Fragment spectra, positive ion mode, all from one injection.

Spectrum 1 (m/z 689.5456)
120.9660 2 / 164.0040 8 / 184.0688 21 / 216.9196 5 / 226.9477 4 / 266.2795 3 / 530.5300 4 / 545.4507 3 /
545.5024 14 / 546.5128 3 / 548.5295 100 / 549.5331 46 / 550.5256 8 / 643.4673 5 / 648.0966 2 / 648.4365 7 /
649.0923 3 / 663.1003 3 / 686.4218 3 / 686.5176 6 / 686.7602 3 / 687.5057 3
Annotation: Reads as inorganic or metal-containing ion. Estimated probability 0.80. Retention 11.0 min.

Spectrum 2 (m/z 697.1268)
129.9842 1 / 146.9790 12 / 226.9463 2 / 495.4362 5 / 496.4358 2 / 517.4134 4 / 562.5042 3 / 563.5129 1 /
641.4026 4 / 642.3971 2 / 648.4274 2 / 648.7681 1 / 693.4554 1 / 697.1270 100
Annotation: Reads as inorganic or metal-containing ion. This scan alone may not settle the call. Estimated probability 0.78. Retention 11.1 min.

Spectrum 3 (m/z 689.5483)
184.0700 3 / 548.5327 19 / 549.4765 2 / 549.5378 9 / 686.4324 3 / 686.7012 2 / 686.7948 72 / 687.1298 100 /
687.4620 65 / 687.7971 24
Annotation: Ion formula probably C41H78KO5+. Another ion of the same compound would help confirm this. Some main peaks are unassigned, so the spectrum may be mixed. Retention 11.5 min.

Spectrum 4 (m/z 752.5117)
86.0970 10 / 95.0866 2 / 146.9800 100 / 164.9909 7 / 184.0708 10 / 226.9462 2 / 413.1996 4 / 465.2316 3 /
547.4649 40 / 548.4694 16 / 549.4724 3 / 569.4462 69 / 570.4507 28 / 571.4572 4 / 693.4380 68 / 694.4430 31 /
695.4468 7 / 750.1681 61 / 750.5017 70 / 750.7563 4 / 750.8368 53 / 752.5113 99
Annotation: Losses from the precursor: C3H9N to 693.4380. Fragments with one fitting formula: 86.0970 C5H12N+. No formula scored well. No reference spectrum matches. Retention 11.5 min.

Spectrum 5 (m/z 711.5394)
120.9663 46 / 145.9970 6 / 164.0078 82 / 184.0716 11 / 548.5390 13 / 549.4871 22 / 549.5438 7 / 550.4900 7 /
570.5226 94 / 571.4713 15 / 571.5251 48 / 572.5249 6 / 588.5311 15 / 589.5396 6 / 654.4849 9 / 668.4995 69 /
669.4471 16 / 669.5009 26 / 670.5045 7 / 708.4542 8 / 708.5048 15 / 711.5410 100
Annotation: Ion formula C38H77N2NaO6P+; adduct and structure open. Retention 12.1 min.

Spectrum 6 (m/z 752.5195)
86.0978 10 / 146.9818 100 C2H5NaO4P+ / 147.9851 2 / 164.9923 6 C2H7NaO5P+ / 184.0730 20 / 211.2054 3 / 263.2359 2 / 413.2058 3 /
465.2377 3 / 547.4717 38 / 548.4750 14 / 549.4795 3 / 568.5059 3 / 569.4542 65 / 570.4571 27 / 571.4609 5 /
692.4973 4 / 693.4456 61 / 694.4495 27 / 695.4539 6 / 752.5197 88 precursor
Annotation: C40H76NNaO8P+; most likely C40H76NO8P as [M+Na]+. No structure assigned. Class: Glycerophospholipids. Estimated probability 0.82. Retention 12.1 min.

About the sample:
Organism listed for the study: Mus musculus
Instrument: impact
Preparation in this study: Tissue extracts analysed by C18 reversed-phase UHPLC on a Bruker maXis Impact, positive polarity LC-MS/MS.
Method: C18 RP-UHPLC positive maXis Impact
Keywords: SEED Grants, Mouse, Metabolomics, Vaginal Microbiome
